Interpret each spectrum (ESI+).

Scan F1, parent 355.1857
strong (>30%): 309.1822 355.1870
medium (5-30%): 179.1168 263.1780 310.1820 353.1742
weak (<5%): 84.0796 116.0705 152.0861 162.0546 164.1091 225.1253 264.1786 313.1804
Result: Ion formula probably C17H27N2O6+. A better scan would help confirm this. It comes off at 124 s.

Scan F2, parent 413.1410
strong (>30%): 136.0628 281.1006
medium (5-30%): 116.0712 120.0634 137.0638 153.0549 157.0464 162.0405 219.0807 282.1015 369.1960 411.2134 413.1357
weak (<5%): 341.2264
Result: [M+H]+ of C15H20N6O8; best candidate, uncertain: N6-Threonylcarbamoyladenosine, CC(O)C(NC(=O)Nc1ncnc2c1ncn2C1OC(CO)C(O)C1O)C(=O)O. Likely class: Purine nucleosides. It comes off at 133 s.
Peak assignments: 116.0712 C5H10NO2+; 153.0549 C8H9O3+; 281.1006 C12H15N3O5+•
Possible structures for C15H20N6O8 [M+H]+ (probability): 51% N6-Threonylcarbamoyladenosine, CC(O)C(NC(=O)Nc1ncnc2c1ncn2C1OC(CO)C(O)C1O)C(=O)O; 7% CC(O)C(NC(=O)Nc1ncnc2c1ncn2C1(CO)OCC(O)C1O)C(=O)O; 6% CC(O)C(NC(=O)Nc1ncnc2c1ncn2C1(O)COC(CO)C1O)C(=O)O; 36% other

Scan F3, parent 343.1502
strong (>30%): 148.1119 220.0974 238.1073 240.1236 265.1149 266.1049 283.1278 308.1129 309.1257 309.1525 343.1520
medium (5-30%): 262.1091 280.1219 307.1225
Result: Ion formula probably C15H23N2O7+. It comes off at 123 s.

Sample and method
Sample origin: Homo sapiens
MS platform: maXis impact HD
Preparation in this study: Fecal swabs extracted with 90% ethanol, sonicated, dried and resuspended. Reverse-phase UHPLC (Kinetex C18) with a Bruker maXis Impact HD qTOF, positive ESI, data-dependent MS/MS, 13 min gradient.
Material: stool (fecal swab)
Extract: 90% ethanol-water
Method: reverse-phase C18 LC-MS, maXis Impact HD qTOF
Dataset: American Gut Phase 1 - Metabolomics
